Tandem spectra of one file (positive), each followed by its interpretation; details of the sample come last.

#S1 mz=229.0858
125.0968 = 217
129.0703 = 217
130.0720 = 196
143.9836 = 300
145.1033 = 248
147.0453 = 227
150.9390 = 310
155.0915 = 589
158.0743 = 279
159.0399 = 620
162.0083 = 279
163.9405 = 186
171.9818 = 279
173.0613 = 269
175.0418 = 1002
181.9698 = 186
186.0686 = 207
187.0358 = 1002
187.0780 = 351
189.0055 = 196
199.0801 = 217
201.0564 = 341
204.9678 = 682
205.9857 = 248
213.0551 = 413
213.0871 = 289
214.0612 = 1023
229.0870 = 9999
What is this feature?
Ion formula C14H13O3+; adduct and structure open. A better scan would help confirm this. Observed at 479 s.

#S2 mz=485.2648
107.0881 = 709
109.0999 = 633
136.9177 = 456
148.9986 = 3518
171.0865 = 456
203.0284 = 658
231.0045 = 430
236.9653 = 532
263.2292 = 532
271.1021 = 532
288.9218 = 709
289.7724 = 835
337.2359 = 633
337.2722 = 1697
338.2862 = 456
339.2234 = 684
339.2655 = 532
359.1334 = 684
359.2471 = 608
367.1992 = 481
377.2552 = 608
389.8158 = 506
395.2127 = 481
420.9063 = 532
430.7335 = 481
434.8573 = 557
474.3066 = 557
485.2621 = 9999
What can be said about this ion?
Best ion formula, uncertain: C23H43NaO7P+. A better scan would help confirm this. Observed at 483 s.

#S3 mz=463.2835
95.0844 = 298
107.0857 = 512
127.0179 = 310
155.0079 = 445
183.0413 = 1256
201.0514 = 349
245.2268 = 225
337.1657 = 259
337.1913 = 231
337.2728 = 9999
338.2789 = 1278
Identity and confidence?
Ion formula C23H44O7P+; adduct and structure open. Observed at 484 s.

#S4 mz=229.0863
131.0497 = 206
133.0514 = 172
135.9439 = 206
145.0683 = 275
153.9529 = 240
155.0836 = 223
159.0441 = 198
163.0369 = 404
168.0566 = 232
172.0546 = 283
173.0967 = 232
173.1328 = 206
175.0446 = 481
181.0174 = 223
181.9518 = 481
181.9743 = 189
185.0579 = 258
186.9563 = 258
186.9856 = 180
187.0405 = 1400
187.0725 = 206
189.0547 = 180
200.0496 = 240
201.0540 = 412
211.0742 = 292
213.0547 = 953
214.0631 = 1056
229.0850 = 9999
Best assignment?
Ion formula C14H13O3+; adduct and structure open. Observed at 486 s.

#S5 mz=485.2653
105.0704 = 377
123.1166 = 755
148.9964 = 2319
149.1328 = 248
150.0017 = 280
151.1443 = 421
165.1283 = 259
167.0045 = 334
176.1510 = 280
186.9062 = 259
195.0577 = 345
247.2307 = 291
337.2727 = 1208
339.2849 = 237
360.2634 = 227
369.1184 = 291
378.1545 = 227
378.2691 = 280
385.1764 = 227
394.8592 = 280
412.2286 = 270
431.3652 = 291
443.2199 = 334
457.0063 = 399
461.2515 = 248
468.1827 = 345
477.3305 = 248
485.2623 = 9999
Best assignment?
Best ion formula, uncertain: C23H43NaO7P+. A better scan would help confirm this. Observed at 486 s.

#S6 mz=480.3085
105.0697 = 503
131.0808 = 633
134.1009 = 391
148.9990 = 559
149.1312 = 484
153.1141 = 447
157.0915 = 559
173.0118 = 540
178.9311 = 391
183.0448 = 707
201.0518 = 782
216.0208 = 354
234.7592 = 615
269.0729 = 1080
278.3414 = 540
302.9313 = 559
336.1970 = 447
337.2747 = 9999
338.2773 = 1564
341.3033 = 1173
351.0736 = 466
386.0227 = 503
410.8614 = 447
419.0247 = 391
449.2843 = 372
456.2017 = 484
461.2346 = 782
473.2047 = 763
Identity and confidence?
C23H47NO7P+; most likely C23H43O7P as [M+NH4]+. No structure assigned. Likely class: Glycerophospholipids. Observed at 486 s.
Peak assignments: 337.2747 C21H37O3+ loss of C2H10NO4P | 201.0518 C5H14O6P+ | 183.0448 C12H7O2+ | 105.0697 C8H9+
Structure candidates for C23H43O7P [M+NH4]+, most likely first: CCCCCC=CCC=CCCCCCCCC(=O)OCC(O)COP(=O)(O)OCC 0.38 | not listed 0.62

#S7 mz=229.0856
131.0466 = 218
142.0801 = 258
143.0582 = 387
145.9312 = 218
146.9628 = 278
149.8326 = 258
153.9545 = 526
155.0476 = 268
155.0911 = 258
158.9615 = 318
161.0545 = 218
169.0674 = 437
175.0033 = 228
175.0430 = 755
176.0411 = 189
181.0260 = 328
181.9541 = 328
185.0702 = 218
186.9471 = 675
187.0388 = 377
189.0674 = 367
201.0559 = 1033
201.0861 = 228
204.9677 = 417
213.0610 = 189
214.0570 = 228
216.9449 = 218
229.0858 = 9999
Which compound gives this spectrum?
Best ion formula, uncertain: C14H13O3+. A better scan would help confirm this. Observed at 488 s.

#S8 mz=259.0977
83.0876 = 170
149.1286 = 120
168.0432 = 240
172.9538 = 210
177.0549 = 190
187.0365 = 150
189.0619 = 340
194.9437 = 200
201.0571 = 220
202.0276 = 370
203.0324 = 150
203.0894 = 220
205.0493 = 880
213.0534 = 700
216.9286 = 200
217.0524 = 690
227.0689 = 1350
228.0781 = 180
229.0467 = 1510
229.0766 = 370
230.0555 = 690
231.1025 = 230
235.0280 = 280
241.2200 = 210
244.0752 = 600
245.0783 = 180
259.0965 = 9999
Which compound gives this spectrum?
Ion formula C15H15O4+; adduct and structure open. A better scan would help confirm this. Observed at 495 s.

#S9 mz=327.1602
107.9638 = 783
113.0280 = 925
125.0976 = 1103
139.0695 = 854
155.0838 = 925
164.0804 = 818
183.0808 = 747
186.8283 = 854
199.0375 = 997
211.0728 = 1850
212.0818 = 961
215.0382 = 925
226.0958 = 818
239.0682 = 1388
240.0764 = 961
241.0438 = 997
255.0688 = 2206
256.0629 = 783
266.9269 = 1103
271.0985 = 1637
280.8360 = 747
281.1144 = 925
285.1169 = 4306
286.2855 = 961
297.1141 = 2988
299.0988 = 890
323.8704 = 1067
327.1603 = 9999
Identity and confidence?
Best ion formula, uncertain: C20H23O4+. A better scan would help confirm this. Observed at 496 s.

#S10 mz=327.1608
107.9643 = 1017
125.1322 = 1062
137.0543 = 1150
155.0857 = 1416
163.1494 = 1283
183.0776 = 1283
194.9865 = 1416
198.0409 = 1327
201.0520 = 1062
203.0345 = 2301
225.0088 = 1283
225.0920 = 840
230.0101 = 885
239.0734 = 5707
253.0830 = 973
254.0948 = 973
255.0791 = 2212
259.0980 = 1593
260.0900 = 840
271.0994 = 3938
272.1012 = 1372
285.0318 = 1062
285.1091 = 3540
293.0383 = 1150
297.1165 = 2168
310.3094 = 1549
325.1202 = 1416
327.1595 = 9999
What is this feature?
Best ion formula, uncertain: C20H23O4+. A better scan would help confirm this. Much of the strong signal is not assigned to this ion. Observed at 497 s.

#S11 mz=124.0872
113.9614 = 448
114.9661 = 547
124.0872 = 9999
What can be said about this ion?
Best ion formula, uncertain: C6H10N3+. A better scan would help confirm this. Observed at 507 s.

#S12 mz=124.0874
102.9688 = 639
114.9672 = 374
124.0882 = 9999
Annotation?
Best ion formula, uncertain: C6H10N3+. A better scan would help confirm this. Observed at 508 s.

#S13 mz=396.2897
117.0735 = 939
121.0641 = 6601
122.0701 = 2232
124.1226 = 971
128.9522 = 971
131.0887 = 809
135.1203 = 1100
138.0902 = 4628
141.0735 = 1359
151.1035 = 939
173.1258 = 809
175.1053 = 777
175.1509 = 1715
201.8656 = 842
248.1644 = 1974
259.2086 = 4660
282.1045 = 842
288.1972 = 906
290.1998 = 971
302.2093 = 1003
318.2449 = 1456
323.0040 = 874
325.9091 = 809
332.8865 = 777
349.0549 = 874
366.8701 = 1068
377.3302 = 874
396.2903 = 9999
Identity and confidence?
Best ion formula, uncertain: C26H38NO2+. Observed at 512 s.

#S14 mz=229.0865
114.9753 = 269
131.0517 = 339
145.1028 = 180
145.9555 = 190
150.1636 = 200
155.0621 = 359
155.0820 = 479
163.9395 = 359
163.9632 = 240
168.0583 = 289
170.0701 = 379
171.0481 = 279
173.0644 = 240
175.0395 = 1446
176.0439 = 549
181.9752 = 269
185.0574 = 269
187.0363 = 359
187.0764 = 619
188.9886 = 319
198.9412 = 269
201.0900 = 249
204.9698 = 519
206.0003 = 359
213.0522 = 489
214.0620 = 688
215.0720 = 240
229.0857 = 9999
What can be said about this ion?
Ion formula C14H13O3+; adduct and structure open. Observed at 516 s.

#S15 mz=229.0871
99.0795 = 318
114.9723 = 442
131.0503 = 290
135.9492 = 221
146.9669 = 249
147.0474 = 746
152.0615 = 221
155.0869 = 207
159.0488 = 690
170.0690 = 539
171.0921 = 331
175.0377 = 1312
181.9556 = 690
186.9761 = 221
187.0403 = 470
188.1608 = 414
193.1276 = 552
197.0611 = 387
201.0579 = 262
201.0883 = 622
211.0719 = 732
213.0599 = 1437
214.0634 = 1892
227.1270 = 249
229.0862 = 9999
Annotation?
Ion formula C14H13O3+; adduct and structure open. A better scan would help confirm this. Observed at 518 s.

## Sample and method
Organism or sample type: Citrus sinensis
MS platform: maXis 4G
Preparation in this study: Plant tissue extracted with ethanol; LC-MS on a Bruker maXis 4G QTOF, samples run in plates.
Material: Budwood
Genotype: rootstock: Swingle
Strain: Valencia
Health: Unclassified
Hlb disease rating: 2
Dataset: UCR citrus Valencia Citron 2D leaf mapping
